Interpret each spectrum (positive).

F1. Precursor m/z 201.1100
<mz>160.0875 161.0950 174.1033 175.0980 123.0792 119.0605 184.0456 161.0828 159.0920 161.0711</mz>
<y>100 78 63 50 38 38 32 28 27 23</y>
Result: By mass alone: 119.0605 C7H7N2+. Eluted at 706 s.

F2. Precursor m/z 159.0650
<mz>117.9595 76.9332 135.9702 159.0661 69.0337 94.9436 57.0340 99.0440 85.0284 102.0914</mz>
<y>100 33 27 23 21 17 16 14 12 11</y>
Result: Likely formula C7H10O4 ([M+H]+, ion C7H11O4+). Eluted at 711 s.

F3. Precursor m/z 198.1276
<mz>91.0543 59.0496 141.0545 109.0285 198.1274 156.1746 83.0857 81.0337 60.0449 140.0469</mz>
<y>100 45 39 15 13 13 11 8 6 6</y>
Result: Ion formula C14H16N+; adduct and structure open. Eluted at 709 s.

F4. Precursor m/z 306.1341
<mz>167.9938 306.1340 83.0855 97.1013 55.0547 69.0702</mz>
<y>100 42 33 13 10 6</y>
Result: Ion formula probably C17H24NS2+. Eluted at 710 s.
Annotated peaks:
55.0547 C4H7+
69.0702 C5H9+
83.0855 C6H11+
97.1013 C7H13+
167.9938 C7H6NS2+ (loss of C10H18)
306.1340 C17H24NS2+ (precursor)

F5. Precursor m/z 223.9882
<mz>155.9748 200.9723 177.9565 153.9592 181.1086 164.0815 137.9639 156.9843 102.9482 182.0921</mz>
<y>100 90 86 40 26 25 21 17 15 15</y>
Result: Reads as inorganic or metal-containing ion. Eluted at 705 s.

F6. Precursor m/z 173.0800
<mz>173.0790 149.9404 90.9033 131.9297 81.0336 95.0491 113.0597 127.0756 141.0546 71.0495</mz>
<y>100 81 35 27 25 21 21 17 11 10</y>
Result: Mass differences fit CH4O to 141.0546, CH2O2 to 127.0756, C2H4O2 to 113.0597. By mass alone: 141.0546 C7H9O3+, 127.0756 C7H11O2+, 113.0597 C6H9O2+, 95.0491 C6H7O+, 81.0336 C5H5O+, 71.0495 C4H7O+. Eluted at 710 s.

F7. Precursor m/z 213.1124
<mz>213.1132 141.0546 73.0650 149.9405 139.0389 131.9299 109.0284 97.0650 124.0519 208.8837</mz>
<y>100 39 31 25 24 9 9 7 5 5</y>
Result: Likely formula C11H16O4 ([M+H]+, ion C11H17O4+). Eluted at 711 s.
Annotated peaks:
73.0650 C4H9O+ (loss of C7H8O3)
97.0650 C6H9O+ (loss of C5H8O3)
109.0284 C6H5O2+ (loss of C5H12O2)
124.0519 C7H8O2+•
139.0389 C7H7O3+ (loss of C4H10O)
141.0546 C7H9O3+ (loss of C4H8O)
213.1132 C11H17O4+ (precursor)

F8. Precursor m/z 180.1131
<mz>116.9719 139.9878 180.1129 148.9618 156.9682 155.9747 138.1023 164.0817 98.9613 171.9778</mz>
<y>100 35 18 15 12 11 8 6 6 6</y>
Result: Ion formula C9H14N3O+; adduct and structure open. This scan alone may not settle the call. Some main peaks are unassigned, so the spectrum may be mixed. Eluted at 712 s.

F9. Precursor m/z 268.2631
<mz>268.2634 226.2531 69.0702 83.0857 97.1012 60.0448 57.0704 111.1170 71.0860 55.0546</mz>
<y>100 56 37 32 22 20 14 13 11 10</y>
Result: Ion formula probably C17H34NO+. Eluted at 711 s.
Annotated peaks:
55.0546 C4H7+
57.0704 C4H9+
60.0448 C2H6NO+
69.0702 C5H9+ (loss of C12H25NO)
71.0860 C5H11+ (loss of C12H23NO)
83.0857 C6H11+ (loss of C11H23NO)
97.1012 C7H13+ (loss of C10H21NO)
111.1170 C8H15+ (loss of C9H19NO)
226.2531 C15H32N+ (loss of C2H2O)
268.2634 C17H34NO+ (precursor)

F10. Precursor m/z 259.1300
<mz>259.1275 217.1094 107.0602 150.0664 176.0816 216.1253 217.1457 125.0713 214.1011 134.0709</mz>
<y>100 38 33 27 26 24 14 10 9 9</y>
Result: Mass differences fit HNCO to 216.1253. By mass alone: 134.0709 C7H8N3+, 125.0713 C6H9N2O+, 107.0602 C6H7N2+. Eluted at 705 s.

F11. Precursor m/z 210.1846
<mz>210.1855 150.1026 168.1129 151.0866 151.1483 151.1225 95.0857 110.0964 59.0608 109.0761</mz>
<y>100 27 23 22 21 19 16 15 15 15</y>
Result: Ion formula probably C13H24NO+. This scan alone may not settle the call. Eluted at 708 s.

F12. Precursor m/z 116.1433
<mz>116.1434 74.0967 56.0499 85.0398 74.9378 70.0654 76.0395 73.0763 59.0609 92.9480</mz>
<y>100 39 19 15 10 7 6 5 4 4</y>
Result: Likely formula C7H17N ([M+H]+, ion C7H18N+). Eluted at 709 s.

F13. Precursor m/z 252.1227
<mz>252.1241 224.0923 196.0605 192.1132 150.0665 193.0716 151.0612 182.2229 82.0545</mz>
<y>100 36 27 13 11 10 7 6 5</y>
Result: Tentatively CCOC(=O)c1cc(C(=O)OCC)c(C)nc1C (C13H17NO4, [M+H]+). This scan alone may not settle the call. Eluted at 706 s.
Possible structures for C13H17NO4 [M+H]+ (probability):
CCOC(=O)c1cc(C(=O)OCC)c(C)nc1C 0.60
none of these 0.40
Annotated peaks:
196.0605 C9H10NO4+ (loss of C4H8)
224.0923 C11H14NO4+ (loss of C2H4)
252.1241 C13H18NO4+ (precursor)

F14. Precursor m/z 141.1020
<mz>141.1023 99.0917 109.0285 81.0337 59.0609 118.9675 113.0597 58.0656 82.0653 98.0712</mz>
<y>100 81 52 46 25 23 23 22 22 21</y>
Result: Likely formula C7H12N2O ([M+H]+, ion C7H13N2O+). Eluted at 708 s.
Annotated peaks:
58.0656 C3H8N+ (loss of C4H5NO)
59.0609 C2H7N2+ (loss of C5H6O)
81.0337 C5H5O+ (loss of C2H8N2)
82.0653 C5H8N+ (loss of C2H5NO)
99.0917 C5H11N2+ (loss of C2H2O)
141.1023 C7H13N2O+ (precursor)

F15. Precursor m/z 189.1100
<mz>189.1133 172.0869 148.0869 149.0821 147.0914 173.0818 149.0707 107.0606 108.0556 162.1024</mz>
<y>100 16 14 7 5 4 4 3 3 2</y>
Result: By mass alone: 108.0556 C5H6N3+, 107.0606 C6H7N2+. Eluted at 708 s.

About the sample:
Organism or sample type: Homo sapiens
Instrument: Q Exactive
Material: saliva
Extract: 80% methanol
Time: 16:00 h
Title: SEED - Saliva Dataset
Tags: saliva, human, SEED
